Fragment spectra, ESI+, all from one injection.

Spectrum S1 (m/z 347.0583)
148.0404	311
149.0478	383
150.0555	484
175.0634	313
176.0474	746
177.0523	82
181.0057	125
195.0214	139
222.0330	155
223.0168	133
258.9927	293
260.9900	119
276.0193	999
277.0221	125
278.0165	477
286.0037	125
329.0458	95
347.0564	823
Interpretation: C14H17Cl2N2O4+; most likely C14H16Cl2N2O4 as [M+H]+. No structure assigned. RT = 339 s.
Structure candidates for C14H16Cl2N2O4 [M+H]+, most likely first: CC(N)C(=O)NC1c2cccc(O)c2C(=O)OC1(C)C(Cl)Cl: 0.23; something else: 0.77

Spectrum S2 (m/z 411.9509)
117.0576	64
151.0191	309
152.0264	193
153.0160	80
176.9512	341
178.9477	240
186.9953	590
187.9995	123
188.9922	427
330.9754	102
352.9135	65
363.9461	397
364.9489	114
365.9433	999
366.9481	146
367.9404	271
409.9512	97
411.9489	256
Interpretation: Mass differences fit CH2O2 to 365.9433, CH4S to 363.9461. No formula scored well. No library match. RT = 427 s

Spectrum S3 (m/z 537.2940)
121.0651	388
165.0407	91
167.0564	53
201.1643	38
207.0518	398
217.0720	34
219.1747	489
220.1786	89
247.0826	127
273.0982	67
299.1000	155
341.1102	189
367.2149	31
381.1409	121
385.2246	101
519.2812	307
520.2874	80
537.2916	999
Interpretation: Mass differences fit H2O to 519.2812. C26H41N4O8+; most likely C26H40N4O8 as [M+H]+. No structure assigned. RT = 539 s

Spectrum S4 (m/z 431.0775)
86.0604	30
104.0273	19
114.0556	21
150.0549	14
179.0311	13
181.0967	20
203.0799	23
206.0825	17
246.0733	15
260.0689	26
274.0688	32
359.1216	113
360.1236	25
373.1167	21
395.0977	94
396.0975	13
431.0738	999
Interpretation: Mass differences fit HCl to 395.0977. C16H22Cl2N2NaO6+; most likely C16H22Cl2N2O6 as [M+Na]+. No structure assigned. RT = 311 s

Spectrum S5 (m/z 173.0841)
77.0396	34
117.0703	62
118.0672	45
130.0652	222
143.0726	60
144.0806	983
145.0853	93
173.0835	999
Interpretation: Fragments with one fitting formula: 144.0806 C10H10N+, 130.0652 C9H8N+, 117.0703 C9H9+. Commonly read as 130.0652 (indole methylene), though other structures fit. No formula scored well. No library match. RT = 559 s

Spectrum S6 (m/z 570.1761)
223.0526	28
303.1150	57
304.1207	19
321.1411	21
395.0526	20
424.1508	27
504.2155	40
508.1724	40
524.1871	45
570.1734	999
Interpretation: Peaks explained: 524.1871 C22H35N3NaO6S2+, 508.1724 C22H35N3NaO3S3+, 504.2155 C23H35N3NaO6S+. [M+Na]+ of C23H37N3O6S3; probably Burkholdac B, CCC(C)C1NC(=O)C2CSSCCC=CC(CC(=O)NC(CCSC)C(=O)N2)OC(=O)CC1O or a near isomer. RT = 483 s.
Structure candidates for C23H37N3O6S3 [M+Na]+, most likely first: Burkholdac B, CCC(C)C1NC(=O)C2CSSCCC=CC(CC(=O)NC(CCSC)C(=O)N2)OC(=O)CC1O: 0.30; CSCCC1NC(=O)CC2C=CCCSSCC(NC1=O)C(=O)NC(CC(C)C)C(O)CC(=O)O2: 0.11; something else: 0.59

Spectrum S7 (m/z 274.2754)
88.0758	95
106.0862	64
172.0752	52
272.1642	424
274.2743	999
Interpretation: Assigned ions: 106.0862 C4H12NO2+, 88.0758 C4H10NO+. The ion is C16H36NO2+. RT = 553 s

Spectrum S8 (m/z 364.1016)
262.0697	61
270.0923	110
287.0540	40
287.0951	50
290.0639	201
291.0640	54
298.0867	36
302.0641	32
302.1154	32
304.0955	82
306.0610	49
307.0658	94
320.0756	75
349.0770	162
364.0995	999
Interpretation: Tentative composition C21H18NO3S+. RT = 554 s

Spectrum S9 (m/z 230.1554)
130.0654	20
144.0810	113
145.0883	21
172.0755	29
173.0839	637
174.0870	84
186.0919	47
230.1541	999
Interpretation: Tentatively 3-Methyl-2-pentyl-1H-quinolin-4-one, CCCCCc1[nH]c2ccccc2c(=O)c1C (C15H19NO, [M+H]+). Class: Quinolines and derivatives. RT = 465 s.
Structure candidates for C15H19NO [M+H]+, most likely first: 3-Methyl-2-pentyl-1H-quinolin-4-one, CCCCCc1[nH]c2ccccc2c(=O)c1C: 0.62; 1-Methyl-2-pentyl-4(1H)-quinolinone, CCCCCc1cc(=O)c2ccccc2n1C: 0.04; 2-methyl-3-pentyl-1H-quinolin-4-one, CCCCCc1c(C)[nH]c2ccccc2c1=O: 0.04; something else: 0.30

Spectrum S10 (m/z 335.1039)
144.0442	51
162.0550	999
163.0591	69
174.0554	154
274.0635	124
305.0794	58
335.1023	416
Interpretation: Tentatively O=c1[nH]c2ccccc2c(O)c1Cc1c(O)c2ccccc2[nH]c1=O (C19H14N2O4, [M+H]+). RT = 551 s.
Structure candidates for C19H14N2O4 [M+H]+, most likely first: O=c1[nH]c2ccccc2c(O)c1Cc1c(O)c2ccccc2[nH]c1=O: 0.56; something else: 0.44

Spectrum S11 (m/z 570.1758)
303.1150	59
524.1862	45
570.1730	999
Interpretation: [M+Na]+ of C23H37N3O6S3; probably Burkholdac B, CCC(C)C1NC(=O)C2CSSCCC=CC(CC(=O)NC(CCSC)C(=O)N2)OC(=O)CC1O or a near isomer. A better scan would help confirm this. RT = 482 s.
Structure candidates for C23H37N3O6S3 [M+Na]+, most likely first: Burkholdac B, CCC(C)C1NC(=O)C2CSSCCC=CC(CC(=O)NC(CCSC)C(=O)N2)OC(=O)CC1O: 0.21; CSCCC1NC(=O)CC2C=CCCSSCC(NC1=O)C(=O)NC(CC(C)C)C(O)CC(=O)O2: 0.08; something else: 0.71

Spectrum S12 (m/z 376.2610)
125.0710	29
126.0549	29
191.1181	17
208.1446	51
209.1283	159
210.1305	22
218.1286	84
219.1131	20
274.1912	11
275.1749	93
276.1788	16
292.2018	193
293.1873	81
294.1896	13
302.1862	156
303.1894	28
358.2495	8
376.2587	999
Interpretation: Main product ions: 302.1862 C17H24N3O2+, 293.1873 C16H25N2O3+, 292.2018 C16H26N3O2+, 275.1749 C16H23N2O2+, 218.1286 C12H16N3O+, 209.1283 C11H17N2O2+. Likely CC(C)(C)C(=O)Nc1cc(NC(=O)C(C)(C)C)cc(NC(=O)C(C)(C)C)c1 (C21H33N3O3, [M+H]+). Class: Benzene and substituted derivatives. RT = 569 s.
Structure candidates for C21H33N3O3 [M+H]+, most likely first: CC(C)(C)C(=O)Nc1cc(NC(=O)C(C)(C)C)cc(NC(=O)C(C)(C)C)c1: 0.71; something else: 0.29

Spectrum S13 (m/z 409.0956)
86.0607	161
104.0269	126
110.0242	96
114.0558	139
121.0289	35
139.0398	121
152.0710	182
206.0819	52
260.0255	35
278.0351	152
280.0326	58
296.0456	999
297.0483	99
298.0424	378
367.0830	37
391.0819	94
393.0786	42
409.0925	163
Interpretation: Fragments: 296.0456 C11H16Cl2NO4+, 152.0710 C8H10NO2+, 86.0607 C4H8NO+. C16H23Cl2N2O6+; most likely C16H22Cl2N2O6 as [M+H]+. No structure assigned. RT = 311 s.
Structure candidates for C16H22Cl2N2O6 [M+H]+, most likely first: CC(=O)NC(C)C(=O)NC1C2CC(O)CC(O)=C2C(=O)OC1(C)C(Cl)Cl (in silico): 0.18; something else: 0.82

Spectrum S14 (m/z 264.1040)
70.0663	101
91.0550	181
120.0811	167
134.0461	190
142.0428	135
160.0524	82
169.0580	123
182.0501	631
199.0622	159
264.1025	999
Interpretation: Fragments with one fitting formula: 120.0811 C8H10N+, 91.0550 C7H7+, 70.0663 C4H8N+. Commonly read as 120.0811 (phenylalanine immonium), 91.0550 (benzyl or tropylium), 70.0663 (proline immonium), though other structures fit. No formula scored well. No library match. RT = 279 s

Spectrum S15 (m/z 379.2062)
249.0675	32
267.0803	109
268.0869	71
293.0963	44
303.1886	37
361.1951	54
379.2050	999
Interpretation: Mass differences fit H2O to 361.1951. Tentative composition C20H31N2O3S+. A better scan would help confirm this. RT = 560 s

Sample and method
Organism or sample type: Burkholderia
MS platform: impact
Extract: ethyl acetate
Medium: LB
Time: 48 h
Strain: Burkholderia multivorans CF-1
Project: Burkholderia trimethoprim LB
